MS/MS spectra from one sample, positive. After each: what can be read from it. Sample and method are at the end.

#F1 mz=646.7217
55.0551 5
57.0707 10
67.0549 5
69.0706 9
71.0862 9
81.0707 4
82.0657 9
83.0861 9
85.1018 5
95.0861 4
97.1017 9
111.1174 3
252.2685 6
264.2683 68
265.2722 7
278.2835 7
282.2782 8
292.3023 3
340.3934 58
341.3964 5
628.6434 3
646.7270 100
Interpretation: Small ions: 97.1017 C7H13+, 95.0861 C7H11+, 85.1018 C6H13+, 83.0861 C6H11+, 82.0657 C5H8N+, 81.0707 C6H9+, 71.0862 C5H11+, 69.0706 C5H9+, 67.0549 C5H7+. No formula scored well. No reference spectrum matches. Retention 1044 s.

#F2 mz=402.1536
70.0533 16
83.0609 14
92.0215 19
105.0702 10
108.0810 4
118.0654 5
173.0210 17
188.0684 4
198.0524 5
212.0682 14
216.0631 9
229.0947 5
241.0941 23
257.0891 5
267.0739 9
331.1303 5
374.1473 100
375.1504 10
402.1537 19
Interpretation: Small ions: 105.0702 C8H9+, 83.0609 C4H7N2+. No formula scored well. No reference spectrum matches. Retention 1044 s.

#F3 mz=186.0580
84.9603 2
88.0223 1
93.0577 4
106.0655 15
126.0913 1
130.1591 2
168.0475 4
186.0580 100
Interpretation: Ion formula probably C8H12NO2S+. Retention 1052 s.
Peak formulas, by exact mass: 88.0223 C3H6NS+ (C5H6O2 lost) | 93.0577 C6H7N+• | 106.0655 C7H8N+ (CH4O2S lost) | 126.0913 C7H12NO+ (COS lost) | 168.0475 C8H10NOS+ (H2O lost) | 186.0580 C8H12NO2S+ precursor

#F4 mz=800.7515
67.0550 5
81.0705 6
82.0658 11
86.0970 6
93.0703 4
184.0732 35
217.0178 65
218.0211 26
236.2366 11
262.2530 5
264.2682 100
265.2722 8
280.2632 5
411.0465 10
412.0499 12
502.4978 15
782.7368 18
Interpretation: Small ions: 86.0970 C5H12N+, 82.0658 C5H8N+, 81.0705 C6H9+. No formula scored well. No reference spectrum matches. Retention 1046 s.

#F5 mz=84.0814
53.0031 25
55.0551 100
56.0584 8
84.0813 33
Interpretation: Ion formula probably C5H10N+. Retention 1043 s.
Peak formulas, by exact mass: 55.0551 C4H7+ (CH3N lost) | 84.0813 C5H10N+ precursor

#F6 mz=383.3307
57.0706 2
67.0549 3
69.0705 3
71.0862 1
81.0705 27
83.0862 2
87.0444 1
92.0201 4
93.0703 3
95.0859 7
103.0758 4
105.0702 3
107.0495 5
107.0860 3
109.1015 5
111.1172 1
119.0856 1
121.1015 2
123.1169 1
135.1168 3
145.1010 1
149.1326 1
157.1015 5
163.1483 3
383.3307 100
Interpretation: Tentatively 3,5-cholestadien-7-one, CC(C)CCCC(C)C1CCC2C3C(=O)C=C4C=CCCC4(C)C3CCC12C or a related isomer (C27H42O, [M+H]+). Likely class: Steroids and steroid derivatives. Retention 1042 s.
Peak formulas, by exact mass: 57.0706 C4H9+ | 67.0549 C5H7+ | 69.0705 C5H9+ | 71.0862 C5H11+ | 81.0705 C6H9+ | 83.0862 C6H11+ | 93.0703 C7H9+ | 95.0859 C7H11+ | 105.0702 C8H9+ | 107.0495 C7H7O+ | 107.0860 C8H11+ | 109.1015 C8H13+ | 111.1172 C8H15+ | 119.0856 C9H11+ | 121.1015 C9H13+ | 123.1169 C9H15+ | 135.1168 C10H15+ | 145.1010 C11H13+ | 149.1326 C11H17+ | 157.1015 C12H13+ | 163.1483 C12H19+ | 383.3307 C27H43O+ precursor
Chance of each structure for C27H42O [M+H]+: 3,5-cholestadien-7-one, CC(C)CCCC(C)C1CCC2C3C(=O)C=C4C=CCCC4(C)C3CCC12C, p=0.41 | CC(C)CCCC(C)C1CCC2C3=CC=C4CC(=O)CCC4(C)C3CCC21C, p=0.20 | CC(C)CCCC(C)C1CCC2C3=CC(=O)C4CC=CCC4(C)C3CCC21C, p=0.06 | none of these, p=0.33

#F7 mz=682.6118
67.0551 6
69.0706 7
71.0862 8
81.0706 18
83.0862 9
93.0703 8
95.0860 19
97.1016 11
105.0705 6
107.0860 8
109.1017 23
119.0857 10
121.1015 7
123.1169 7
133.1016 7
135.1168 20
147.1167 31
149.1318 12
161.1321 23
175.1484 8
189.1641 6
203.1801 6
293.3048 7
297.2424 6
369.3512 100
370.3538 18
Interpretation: Composition C45H80NO3+; not identified further. Likely class: Steroids and steroid derivatives. Retention 1050 s.
Peak formulas, by exact mass: 67.0551 C5H7+ | 69.0706 C5H9+ | 71.0862 C5H11+ | 81.0706 C6H9+ | 83.0862 C6H11+ | 93.0703 C7H9+ | 95.0860 C7H11+ | 97.1016 C7H13+ | 105.0705 C8H9+ | 107.0860 C8H11+ | 109.1017 C8H13+ | 119.0857 C9H11+ | 121.1015 C9H13+ | 123.1169 C9H15+ | 133.1016 C10H13+ | 135.1168 C10H15+ | 147.1167 C11H15+ | 161.1321 C12H17+ | 175.1484 C13H19+ | 189.1641 C14H21+ | 203.1801 C15H23+

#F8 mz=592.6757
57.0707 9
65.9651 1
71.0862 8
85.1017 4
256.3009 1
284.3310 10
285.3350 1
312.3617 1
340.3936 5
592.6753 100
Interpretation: Composition C41H86N+; not identified further. Retention 1048 s.
Peak formulas, by exact mass: 57.0707 C4H9+ | 71.0862 C5H11+ | 85.1017 C6H13+ | 256.3009 C17H38N+ | 592.6753 C41H86N+ precursor

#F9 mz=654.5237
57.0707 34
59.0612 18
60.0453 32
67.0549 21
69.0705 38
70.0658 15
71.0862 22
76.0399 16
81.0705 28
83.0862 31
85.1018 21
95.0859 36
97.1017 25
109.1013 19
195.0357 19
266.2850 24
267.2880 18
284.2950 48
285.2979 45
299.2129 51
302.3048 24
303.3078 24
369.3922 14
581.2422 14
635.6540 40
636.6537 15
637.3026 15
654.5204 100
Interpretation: Small ions: 109.1013 C8H13+, 97.1017 C7H13+, 95.0859 C7H11+, 85.1018 C6H13+, 83.0862 C6H11+, 81.0705 C6H9+, 76.0399 C2H6NO2+, 71.0862 C5H11+, 70.0658 C4H8N+, 69.0705 C5H9+, 67.0549 C5H7+. Often a marker: 70.0658 (proline immonium); isomers are possible. No formula scored well. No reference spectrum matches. Retention 1045 s.

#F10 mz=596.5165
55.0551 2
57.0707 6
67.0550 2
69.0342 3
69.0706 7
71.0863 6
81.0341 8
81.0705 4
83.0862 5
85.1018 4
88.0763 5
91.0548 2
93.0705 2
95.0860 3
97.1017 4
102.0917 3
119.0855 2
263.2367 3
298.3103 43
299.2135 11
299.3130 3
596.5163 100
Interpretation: Small ions: 102.0917 C5H12NO+, 97.1017 C7H13+, 95.0860 C7H11+, 88.0763 C4H10NO+, 85.1018 C6H13+, 83.0862 C6H11+, 81.0705 C6H9+, 81.0341 C5H5O+, 71.0863 C5H11+, 69.0706 C5H9+, 69.0342 C4H5O+, 67.0550 C5H7+. No formula scored well. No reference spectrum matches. Retention 1053 s.

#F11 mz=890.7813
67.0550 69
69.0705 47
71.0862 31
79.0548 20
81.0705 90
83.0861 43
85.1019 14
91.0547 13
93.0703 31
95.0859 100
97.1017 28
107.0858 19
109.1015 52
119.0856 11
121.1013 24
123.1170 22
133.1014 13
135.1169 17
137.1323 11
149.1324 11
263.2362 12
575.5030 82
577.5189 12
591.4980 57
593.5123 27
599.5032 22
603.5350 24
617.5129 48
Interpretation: Ion formula probably C55H104NO7+. Retention 1050 s.
Peak formulas, by exact mass: 67.0550 C5H7+ | 69.0705 C5H9+ | 71.0862 C5H11+ | 79.0548 C6H7+ | 81.0705 C6H9+ | 83.0861 C6H11+ | 85.1019 C6H13+ | 91.0547 C7H7+ | 93.0703 C7H9+ | 95.0859 C7H11+ | 97.1017 C7H13+ | 107.0858 C8H11+ | 109.1015 C8H13+ | 119.0856 C9H11+ | 121.1013 C9H13+ | 123.1170 C9H15+ | 133.1014 C10H13+ | 135.1169 C10H15+ | 137.1323 C10H17+ | 149.1324 C11H17+ | 603.5350 C39H71O4+

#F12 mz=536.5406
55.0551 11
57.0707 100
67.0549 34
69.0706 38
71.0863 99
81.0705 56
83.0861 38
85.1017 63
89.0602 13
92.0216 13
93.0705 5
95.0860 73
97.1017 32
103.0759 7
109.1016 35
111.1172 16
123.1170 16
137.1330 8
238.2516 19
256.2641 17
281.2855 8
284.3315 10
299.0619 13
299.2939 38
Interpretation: Ion formula probably C35H70NO2+. Retention 1045 s.
Peak formulas, by exact mass: 55.0551 C4H7+ | 57.0707 C4H9+ | 67.0549 C5H7+ | 69.0706 C5H9+ | 71.0863 C5H11+ | 81.0705 C6H9+ | 83.0861 C6H11+ | 85.1017 C6H13+ | 93.0705 C7H9+ | 95.0860 C7H11+ | 97.1017 C7H13+ | 103.0759 C5H11O2+ | 109.1016 C8H13+ | 111.1172 C8H15+ | 123.1170 C9H15+ | 137.1330 C10H17+ | 256.2641 C16H34NO+ | 281.2855 C19H37O+ | 284.3315 C19H42N+

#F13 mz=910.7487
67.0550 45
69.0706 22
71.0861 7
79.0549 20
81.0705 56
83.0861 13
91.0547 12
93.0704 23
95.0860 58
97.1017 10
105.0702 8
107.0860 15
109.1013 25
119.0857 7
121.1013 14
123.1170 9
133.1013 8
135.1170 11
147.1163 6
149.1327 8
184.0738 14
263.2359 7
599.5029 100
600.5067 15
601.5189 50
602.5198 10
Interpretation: Composition C57H100NO7+; not identified further. Retention 1043 s.
Peak formulas, by exact mass: 67.0550 C5H7+ | 69.0706 C5H9+ | 71.0861 C5H11+ | 79.0549 C6H7+ | 81.0705 C6H9+ | 83.0861 C6H11+ | 91.0547 C7H7+ | 93.0704 C7H9+ | 95.0860 C7H11+ | 97.1017 C7H13+ | 105.0702 C8H9+ | 107.0860 C8H11+ | 109.1013 C8H13+ | 119.0857 C9H11+ | 121.1013 C9H13+ | 123.1170 C9H15+ | 133.1013 C10H13+ | 135.1170 C10H15+ | 147.1163 C11H15+ | 149.1327 C11H17+ | 184.0738 C9H12O4+•

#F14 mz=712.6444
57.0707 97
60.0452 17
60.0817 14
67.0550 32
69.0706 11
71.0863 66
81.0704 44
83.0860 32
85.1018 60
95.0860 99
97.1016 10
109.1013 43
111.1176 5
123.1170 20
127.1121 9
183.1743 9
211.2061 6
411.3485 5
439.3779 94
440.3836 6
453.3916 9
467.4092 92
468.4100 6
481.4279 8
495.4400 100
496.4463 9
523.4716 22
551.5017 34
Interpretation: Composition C43H86NO6+; not identified further. Likely class: Glycerolipids. Retention 1049 s.
Peak formulas, by exact mass: 57.0707 C4H9+ | 67.0550 C5H7+ | 69.0706 C5H9+ | 71.0863 C5H11+ | 81.0704 C6H9+ | 83.0860 C6H11+ | 85.1018 C6H13+ | 95.0860 C7H11+ | 97.1016 C7H13+ | 109.1013 C8H13+ | 111.1176 C8H15+ | 123.1170 C9H15+ | 127.1121 C8H15O+ | 183.1743 C12H23O+ | 211.2061 C14H27O+ | 411.3485 C25H47O4+ | 481.4279 C30H57O4+

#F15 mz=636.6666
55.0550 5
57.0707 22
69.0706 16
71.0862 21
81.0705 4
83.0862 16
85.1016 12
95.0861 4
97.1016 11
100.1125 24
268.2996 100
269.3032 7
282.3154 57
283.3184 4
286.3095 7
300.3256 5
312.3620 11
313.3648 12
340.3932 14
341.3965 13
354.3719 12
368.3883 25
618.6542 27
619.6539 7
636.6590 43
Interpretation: Likely formula C42H85NO2 ([M+H]+, ion C42H86NO2+). Retention 1045 s.

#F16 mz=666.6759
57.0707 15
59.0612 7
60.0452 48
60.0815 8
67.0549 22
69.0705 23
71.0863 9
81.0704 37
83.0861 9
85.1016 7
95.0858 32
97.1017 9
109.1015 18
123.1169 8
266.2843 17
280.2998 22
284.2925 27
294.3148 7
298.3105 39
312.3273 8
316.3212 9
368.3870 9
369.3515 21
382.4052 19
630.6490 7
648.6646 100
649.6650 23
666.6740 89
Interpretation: Small ions: 123.1169 C9H15+, 109.1015 C8H13+, 97.1017 C7H13+, 95.0858 C7H11+, 85.1016 C6H13+, 83.0861 C6H11+, 81.0704 C6H9+, 69.0705 C5H9+, 67.0549 C5H7+. No formula scored well. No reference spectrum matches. Retention 1051 s.

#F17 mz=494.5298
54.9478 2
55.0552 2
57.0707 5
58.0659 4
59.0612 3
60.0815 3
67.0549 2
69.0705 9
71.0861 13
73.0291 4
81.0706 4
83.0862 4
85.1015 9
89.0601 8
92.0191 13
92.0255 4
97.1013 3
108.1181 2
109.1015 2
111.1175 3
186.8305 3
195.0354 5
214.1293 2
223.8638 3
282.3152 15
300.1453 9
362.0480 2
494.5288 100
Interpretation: Ion formula probably C33H68NO+. Retention 1046 s.

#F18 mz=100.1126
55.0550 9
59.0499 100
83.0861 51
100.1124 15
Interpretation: Composition C6H14N+; not identified further. Much of the strong signal is not assigned to this ion. Retention 1041 s.

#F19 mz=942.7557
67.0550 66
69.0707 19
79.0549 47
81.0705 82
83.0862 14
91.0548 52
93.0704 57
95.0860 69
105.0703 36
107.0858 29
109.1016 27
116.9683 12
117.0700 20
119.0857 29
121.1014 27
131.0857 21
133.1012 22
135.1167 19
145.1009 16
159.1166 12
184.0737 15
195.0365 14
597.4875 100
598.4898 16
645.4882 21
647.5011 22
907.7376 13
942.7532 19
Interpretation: Composition C61H100NO6+; not identified further. Likely class: Glycerolipids. Retention 1045 s.
Peak formulas, by exact mass: 67.0550 C5H7+ | 69.0707 C5H9+ | 79.0549 C6H7+ | 81.0705 C6H9+ | 83.0862 C6H11+ | 91.0548 C7H7+ | 93.0704 C7H9+ | 95.0860 C7H11+ | 105.0703 C8H9+ | 107.0858 C8H11+ | 109.1016 C8H13+ | 117.0700 C9H9+ | 119.0857 C9H11+ | 121.1014 C9H13+ | 131.0857 C10H11+ | 133.1012 C10H13+ | 135.1167 C10H15+ | 145.1009 C11H13+ | 159.1166 C12H15+ | 184.0737 C9H12O4+• | 645.4882 C43H65O4+ | 942.7532 C61H100NO6+ precursor

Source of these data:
Species: Homo sapiens
Instrument: Q-Exactive MS
Study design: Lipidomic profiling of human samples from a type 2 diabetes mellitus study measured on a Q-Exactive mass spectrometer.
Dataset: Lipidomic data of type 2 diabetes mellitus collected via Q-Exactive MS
Keywords: metabolomics
Accession: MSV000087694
